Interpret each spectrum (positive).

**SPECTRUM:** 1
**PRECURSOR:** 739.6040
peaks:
109.101/0.072
137.099/0.059
147.118/0.066 C11H15+
275.196/0.052
306.286/0.113
381.298/1.000 C21H42NaO4+
382.299/0.162
383.306/0.087
736.505/0.066
737.508/0.202
//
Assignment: Tentative composition C42H84NaO8+. A better scan would help confirm this. Confidence 0.84. tR 9.1 min.

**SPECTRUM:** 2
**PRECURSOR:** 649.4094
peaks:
145.029/0.110 C9H5O2+
147.118/0.083 C11H15+
175.149/0.090 C13H19+
177.056/1.000 C10H9O3+
177.165/0.153 C13H21+
178.059/0.124
184.074/0.246 C9H12O4+•
189.165/0.242 C14H21+
195.066/0.252 C10H11O4+
201.165/0.223 C15H21+
203.180/0.391 C15H23+
215.180/0.110 C16H23+
261.185/0.101
391.336/0.132
409.349/0.160 C29H45O+
411.327/0.088 C28H43O2+
437.342/0.437 C30H45O2+
438.346/0.142
//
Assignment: Tentatively Eucalyptolic acid, COc1cc(C=CC(=O)OC2C(O)CC3(C)C(CCC4(C)C3CC=C3C5CC(C)(C)CCC5(C(=O)O)CCC34C)C2(C)C)ccc1O or a related isomer (C40H56O7, [M+H]+). Class: Prenol lipids. Confidence 0.52. tR 8.0 min.

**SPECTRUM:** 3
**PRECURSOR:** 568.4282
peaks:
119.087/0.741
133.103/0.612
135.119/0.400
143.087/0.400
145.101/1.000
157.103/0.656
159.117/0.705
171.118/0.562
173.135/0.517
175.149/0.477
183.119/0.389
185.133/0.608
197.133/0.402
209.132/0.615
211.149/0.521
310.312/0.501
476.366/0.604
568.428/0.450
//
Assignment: Fragments with one fitting formula: 171.118 C13H15+, 157.103 C12H13+, 145.101 C11H13+, 143.087 C11H11+, 133.103 C10H13+, 119.087 C9H11+. No formula scored well. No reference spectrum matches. tR 9.7 min.

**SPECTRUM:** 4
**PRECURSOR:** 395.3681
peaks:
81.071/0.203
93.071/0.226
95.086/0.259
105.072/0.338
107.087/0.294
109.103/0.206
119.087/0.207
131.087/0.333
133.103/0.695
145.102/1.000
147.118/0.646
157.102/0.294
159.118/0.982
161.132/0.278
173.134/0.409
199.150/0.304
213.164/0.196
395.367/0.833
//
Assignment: Ranked ion formulas (unconfirmed): C29H47+ (82% of fragment height). Assuming C29H47+: fragments: 213.164 C16H21+, 199.150 C15H19+, 173.134 C13H17+, 159.118 C12H15+, 157.102 C12H13+, 147.118 C11H15+, 145.102 C11H13+, 133.103 C10H13+, 109.103 C8H13+, 107.087 C8H11+, 95.086 C7H11+, 93.071 C7H9+, 81.071 C6H9+. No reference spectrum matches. tR 9.8 min.

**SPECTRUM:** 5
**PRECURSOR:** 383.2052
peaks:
207.063/0.024 C9H12NaO4+
267.122/0.085 C12H20NaO5+
268.125/0.014
271.079/0.011 C10H16NaO7+
281.138/0.096 C13H22NaO5+
282.140/0.013
327.142/0.226 C14H24NaO7+ loss of C4H8
328.145/0.021
383.205/1.000 precursor
//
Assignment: Likely Tributyl citrate, CCCCOC(=O)CC(O)(CC(=O)OCCCC)C(=O)OCCCC (C18H32O7, [M+Na]+). Class: Carboxylic acids and derivatives. Confidence 0.87. tR 7.5 min.
Structure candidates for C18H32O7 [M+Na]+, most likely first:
  Tributyl citrate, CCCCOC(=O)CC(O)(CC(=O)OCCCC)C(=O)OCCCC 0.87
  tris(2-methylpropyl) 2-hydroxypropane-1,2,3-tricarboxylate, CC(C)COC(=O)CC(O)(CC(=O)OCC(C)C)C(=O)OCC(C)C 0.06
  none of these 0.07

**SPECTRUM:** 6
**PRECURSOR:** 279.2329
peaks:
67.057/0.211
79.056/0.144
81.072/0.879
91.056/0.092 C7H7+
93.071/0.191 C7H9+
95.087/1.000 C7H11+
96.090/0.096
107.087/0.192
109.102/0.640 C8H13+
121.103/0.146 C9H13+
123.118/0.253 C9H15+
131.086/0.098 C10H11+
133.102/0.102 C10H13+
135.118/0.117 C10H15+
137.134/0.104 C10H17+
147.118/0.084 C11H15+
149.133/0.102 C11H17+
279.233/0.087 precursor
//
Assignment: Probably FA 18:3, C18H30O2, as [M+H]+. Confidence 0.83. tR 8.1 min.

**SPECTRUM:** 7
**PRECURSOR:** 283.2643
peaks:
69.073/0.341
79.056/0.284
81.072/0.419
83.087/0.620
93.071/0.627 C7H9+
95.087/0.645 C7H11+
97.067/0.546
97.102/0.659 C7H13+
107.087/0.831 C8H11+
109.102/0.507 C8H13+
111.082/0.410 C7H11O+
121.102/1.000 C9H13+
125.097/0.376 C8H13O+
135.118/0.987 C10H15+
139.112/0.374 C9H15O+
149.133/0.812 C11H17+
153.129/0.298 C10H17O+
163.149/0.382
//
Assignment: Likely formula C18H34O2 ([M+H]+, ion C18H35O2+). Class: Fatty Acyls. Confidence 0.86. tR 7.6 min.

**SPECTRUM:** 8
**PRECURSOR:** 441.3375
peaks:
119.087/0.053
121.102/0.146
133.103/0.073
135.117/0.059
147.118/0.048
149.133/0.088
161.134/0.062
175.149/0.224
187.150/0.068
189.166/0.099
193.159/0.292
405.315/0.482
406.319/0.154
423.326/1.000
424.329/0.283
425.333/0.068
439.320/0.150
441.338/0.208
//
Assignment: Ion formula C29H45O3+; adduct and structure open. tR 8.1 min.

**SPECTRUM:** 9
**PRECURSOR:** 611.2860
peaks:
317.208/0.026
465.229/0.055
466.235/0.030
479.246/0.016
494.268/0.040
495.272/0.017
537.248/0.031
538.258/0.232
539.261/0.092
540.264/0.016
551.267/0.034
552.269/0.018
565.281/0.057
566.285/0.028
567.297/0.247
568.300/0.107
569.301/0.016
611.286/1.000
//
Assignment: Losses from the precursor: CO2 to 567.297, CH2O2 to 565.281, C2H4O2 to 551.267, C6H10O4 to 465.229. No formula scored well. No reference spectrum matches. tR 7.3 min.

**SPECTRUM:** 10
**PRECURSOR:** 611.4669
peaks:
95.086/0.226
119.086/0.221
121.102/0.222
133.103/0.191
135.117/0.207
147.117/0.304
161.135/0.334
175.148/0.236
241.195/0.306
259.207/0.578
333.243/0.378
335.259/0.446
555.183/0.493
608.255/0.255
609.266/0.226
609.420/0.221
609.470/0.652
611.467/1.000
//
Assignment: Ion formula C39H63O5+; adduct and structure open. A better scan would help confirm this. tR 8.5 min.

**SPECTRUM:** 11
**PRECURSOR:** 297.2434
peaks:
67.057/0.047
79.056/0.052
81.073/0.106
83.087/0.050
93.073/0.071
95.087/0.244
97.103/0.053 C7H13+
107.087/0.071 C8H11+
109.103/0.162 C8H13+
121.101/0.071
123.118/0.049 C9H15+
125.097/0.052 C8H13O+
135.117/0.102
169.160/0.257 C11H21O+
170.161/0.064
183.139/1.000 C11H19O2+
184.143/0.097
251.238/0.109 C17H31O+ loss of CH2O2
//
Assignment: Ion formula C18H33O3+; adduct and structure open. A better scan would help confirm this. Confidence 0.98. tR 7.6 min.

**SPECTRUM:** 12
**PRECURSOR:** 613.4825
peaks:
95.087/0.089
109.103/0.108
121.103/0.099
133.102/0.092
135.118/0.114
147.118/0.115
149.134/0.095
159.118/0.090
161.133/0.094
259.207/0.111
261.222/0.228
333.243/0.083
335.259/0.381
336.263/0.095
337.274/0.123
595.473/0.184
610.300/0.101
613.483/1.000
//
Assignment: Losses from the precursor: H2O to 595.473. Fragments with one fitting formula: 161.133 C12H17+, 159.118 C12H15+, 149.134 C11H17+, 147.118 C11H15+, 135.118 C10H15+, 133.102 C10H13+, 121.103 C9H13+, 109.103 C8H13+, 95.087 C7H11+. Ranked ion formulas (unconfirmed): C34H65N2O7+ (86% of fragment height); C37H66NaO5+ (87% of fragment height). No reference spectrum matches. tR 9.6 min.

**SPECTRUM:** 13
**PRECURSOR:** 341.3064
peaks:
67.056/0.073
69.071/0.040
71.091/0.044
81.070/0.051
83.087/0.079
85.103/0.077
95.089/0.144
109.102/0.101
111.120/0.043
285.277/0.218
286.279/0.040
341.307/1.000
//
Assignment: Tentative composition C21H41O3+. A better scan would help confirm this. tR 9.1 min.

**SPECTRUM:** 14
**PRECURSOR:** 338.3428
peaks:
83.087/0.541 C6H11+
95.087/0.472 C7H11+
97.066/0.414
97.102/0.532 C7H13+
100.076/0.476 C5H10NO+
107.086/0.387 C8H11+
111.117/0.364 C8H15+
114.093/0.439
121.103/0.473 C9H13+
125.097/0.461 C8H13O+
128.108/0.414 C7H14NO+
135.118/0.741 C10H15+
142.122/0.337
149.133/0.618 C11H17+
163.149/0.514 C12H19+
303.305/0.499
321.315/0.455
338.344/1.000 precursor
//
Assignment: Likely formula C22H43NO ([M+H]+, ion C22H44NO+). Class: Fatty Acyls. Confidence 0.96. tR 9.7 min.

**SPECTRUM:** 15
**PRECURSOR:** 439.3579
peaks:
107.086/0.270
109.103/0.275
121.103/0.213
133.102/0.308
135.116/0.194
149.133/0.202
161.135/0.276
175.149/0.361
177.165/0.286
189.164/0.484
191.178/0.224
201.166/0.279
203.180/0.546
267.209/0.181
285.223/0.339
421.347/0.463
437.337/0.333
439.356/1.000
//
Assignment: Ranked ion formulas (unconfirmed): C30H47O2+ (51% of fragment height). Assuming C30H47O2+: peaks explained: 421.347 C30H45O+, 285.223 C20H29O+, 203.180 C15H23+, 189.164 C14H21+, 177.165 C13H21+, 175.149 C13H19+, 149.133 C11H17+, 133.102 C10H13+, 107.086 C8H11+. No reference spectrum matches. tR 9.2 min.

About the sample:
Source given for the study: food metagenome
Mass spectrometer: maXis
This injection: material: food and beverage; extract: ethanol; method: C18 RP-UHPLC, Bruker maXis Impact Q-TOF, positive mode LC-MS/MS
Study: Global Foodomics dataset 3500
